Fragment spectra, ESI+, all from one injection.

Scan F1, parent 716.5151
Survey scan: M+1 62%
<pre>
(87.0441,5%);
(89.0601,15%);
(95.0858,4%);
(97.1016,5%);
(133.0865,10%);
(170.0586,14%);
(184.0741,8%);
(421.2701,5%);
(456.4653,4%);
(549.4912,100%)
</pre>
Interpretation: Tentative composition C35H74NO13+. The call may need more than this one scan. Retention 6.7 min. Energy setting: 35.

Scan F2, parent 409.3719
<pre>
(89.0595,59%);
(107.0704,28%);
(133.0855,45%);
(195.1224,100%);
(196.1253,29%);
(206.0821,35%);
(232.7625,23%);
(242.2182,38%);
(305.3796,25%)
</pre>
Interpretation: Fragments with one fitting formula: 107.0704 C4H11O3+, 89.0595 C4H9O2+. Possible markers: 89.0595 (polyethylene glycol unit). No formula scored well. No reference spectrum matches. Retention 7.6 min. Energy setting: 35.

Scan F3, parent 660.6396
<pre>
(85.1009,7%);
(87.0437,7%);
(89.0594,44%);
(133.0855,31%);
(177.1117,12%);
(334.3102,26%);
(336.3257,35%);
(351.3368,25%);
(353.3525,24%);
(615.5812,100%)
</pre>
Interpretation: Neutral losses: C2H7N to 615.5812. Fragments with one fitting formula: 89.0594 C4H9O2+, 87.0437 C4H7O2+, 85.1009 C6H13+. Possible markers: 89.0594 (polyethylene glycol unit). No formula scored well. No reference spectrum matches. The spectrum may be mixed. Retention 7.2 min. Energy setting: 35.

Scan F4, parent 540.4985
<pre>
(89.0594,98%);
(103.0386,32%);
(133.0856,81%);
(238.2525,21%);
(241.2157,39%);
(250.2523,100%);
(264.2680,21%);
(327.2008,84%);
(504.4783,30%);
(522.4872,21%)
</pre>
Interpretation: Tentative composition C33H66NO4+. The spectrum may be mixed. Retention 6.8 min. Energy setting: 35.
Fragment ions: 522.4872 C33H64NO3+ (H2O lost) | 264.2680 C18H34N+ | 250.2523 C17H32N+ | 241.2157 C15H29O2+ | 238.2525 C16H32N+ | 103.0386 C4H7O3+

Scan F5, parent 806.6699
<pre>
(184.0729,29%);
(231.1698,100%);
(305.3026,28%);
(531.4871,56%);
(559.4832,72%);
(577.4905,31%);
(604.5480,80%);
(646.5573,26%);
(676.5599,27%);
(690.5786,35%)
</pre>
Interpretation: No formula scored well. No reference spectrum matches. The spectrum may be mixed. Retention 7.3 min. Energy setting: 35.

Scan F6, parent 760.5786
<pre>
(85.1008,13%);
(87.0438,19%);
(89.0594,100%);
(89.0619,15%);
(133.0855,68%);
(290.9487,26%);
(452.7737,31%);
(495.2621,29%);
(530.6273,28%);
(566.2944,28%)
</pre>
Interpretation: Fragments with one fitting formula: 89.0594 C4H9O2+, 87.0438 C4H7O2+, 85.1008 C6H13+. Possible markers: 89.0594 (polyethylene glycol unit). No formula scored well. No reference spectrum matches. The spectrum may be mixed. Retention 7.0 min. Energy setting: 35.

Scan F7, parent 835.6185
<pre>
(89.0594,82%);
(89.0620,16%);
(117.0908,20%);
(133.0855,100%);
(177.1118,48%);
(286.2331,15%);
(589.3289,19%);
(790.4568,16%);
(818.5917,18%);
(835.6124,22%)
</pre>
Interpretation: Neutral losses: NH3 to 818.5917. Fragments with one fitting formula: 117.0908 C6H13O2+, 89.0594 C4H9O2+. Possible markers: 89.0594 (polyethylene glycol unit). No formula scored well. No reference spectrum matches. Retention 7.5 min. Energy setting: 35.

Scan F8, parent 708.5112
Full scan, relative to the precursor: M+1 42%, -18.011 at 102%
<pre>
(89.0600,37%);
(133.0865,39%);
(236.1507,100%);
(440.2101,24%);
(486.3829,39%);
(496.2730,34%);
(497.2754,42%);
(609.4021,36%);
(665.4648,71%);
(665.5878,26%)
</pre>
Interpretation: Fragments with one fitting formula: 89.0600 C4H9O2+. Possible markers: 89.0600 (polyethylene glycol unit). No formula scored well. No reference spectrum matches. Retention 6.7 min. Energy setting: 35.

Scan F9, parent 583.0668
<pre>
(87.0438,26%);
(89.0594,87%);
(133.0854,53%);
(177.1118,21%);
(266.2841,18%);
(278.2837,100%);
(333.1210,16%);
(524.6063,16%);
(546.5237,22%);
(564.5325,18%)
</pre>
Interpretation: Fragments with one fitting formula: 89.0594 C4H9O2+, 87.0438 C4H7O2+. Possible markers: 89.0594 (polyethylene glycol unit). No formula scored well. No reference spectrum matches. Retention 7.9 min. Energy setting: 35.

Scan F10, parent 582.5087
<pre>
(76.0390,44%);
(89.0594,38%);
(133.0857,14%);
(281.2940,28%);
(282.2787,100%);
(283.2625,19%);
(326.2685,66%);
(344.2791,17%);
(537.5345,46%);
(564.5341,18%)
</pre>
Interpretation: Tentative composition C35H68NO5+. The spectrum may be mixed. Retention 7.7 min. Energy setting: 35.
Fragment ions: 344.2791 C19H38NO4+ | 326.2685 C19H36NO3+ | 283.2625 C18H35O2+ | 282.2787 C18H36NO+

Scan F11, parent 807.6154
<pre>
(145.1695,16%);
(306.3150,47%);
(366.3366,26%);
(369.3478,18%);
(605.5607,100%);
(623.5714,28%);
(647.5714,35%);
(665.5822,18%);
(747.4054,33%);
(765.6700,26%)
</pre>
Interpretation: Fragments with one fitting formula: 145.1695 C8H21N2+. No formula scored well. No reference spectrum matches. Retention 7.9 min. Energy setting: 35.

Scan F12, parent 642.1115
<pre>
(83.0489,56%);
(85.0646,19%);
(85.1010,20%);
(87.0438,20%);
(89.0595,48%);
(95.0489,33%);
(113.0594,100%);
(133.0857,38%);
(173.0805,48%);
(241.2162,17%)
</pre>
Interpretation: Fragments with one fitting formula: 173.0805 C8H13O4+, 113.0594 C6H9O2+, 95.0489 C6H7O+, 89.0595 C4H9O2+, 87.0438 C4H7O2+, 85.1010 C6H13+, 85.0646 C5H9O+, 83.0489 C5H7O+. Possible markers: 89.0595 (polyethylene glycol unit). Formula candidates: C20H29NNaO21+ (score 0.25, explains 85%). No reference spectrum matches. The spectrum may be mixed. Retention 8.0 min. Energy setting: 35.

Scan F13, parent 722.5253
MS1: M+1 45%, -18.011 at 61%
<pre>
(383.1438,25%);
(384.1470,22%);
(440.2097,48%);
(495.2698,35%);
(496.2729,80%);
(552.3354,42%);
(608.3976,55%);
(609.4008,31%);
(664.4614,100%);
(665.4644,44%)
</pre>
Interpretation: No formula scored well. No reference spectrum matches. Retention 7.9 min. Energy setting: 35.

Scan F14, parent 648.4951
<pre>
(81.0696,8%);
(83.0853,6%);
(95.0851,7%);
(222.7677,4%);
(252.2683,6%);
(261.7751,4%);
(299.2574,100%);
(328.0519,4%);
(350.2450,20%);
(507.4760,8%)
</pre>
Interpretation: Fragments with one fitting formula: 95.0851 C7H11+, 83.0853 C6H11+, 81.0696 C6H9+. No formula scored well. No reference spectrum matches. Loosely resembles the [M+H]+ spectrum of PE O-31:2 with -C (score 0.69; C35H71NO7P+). Retention 6.9 min. Energy setting: 35.

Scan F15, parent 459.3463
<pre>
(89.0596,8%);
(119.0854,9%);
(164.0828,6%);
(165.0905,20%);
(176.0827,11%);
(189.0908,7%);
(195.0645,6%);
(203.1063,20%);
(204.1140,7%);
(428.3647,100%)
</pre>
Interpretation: Tentative composition C29H47O4+. The call may need more than this one scan. Some main peaks are unassigned, so the spectrum may be mixed. Retention 7.4 min. Energy setting: 35.

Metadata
Sample origin: Homo sapiens
Acquired on: Obitrap ID-X Tribrid
Clinical group: deceased body donor
Time: 219 days post-mortem
Decomposition stage: Skeletonised
Method: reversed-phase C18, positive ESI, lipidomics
Material: tibial bone
Project: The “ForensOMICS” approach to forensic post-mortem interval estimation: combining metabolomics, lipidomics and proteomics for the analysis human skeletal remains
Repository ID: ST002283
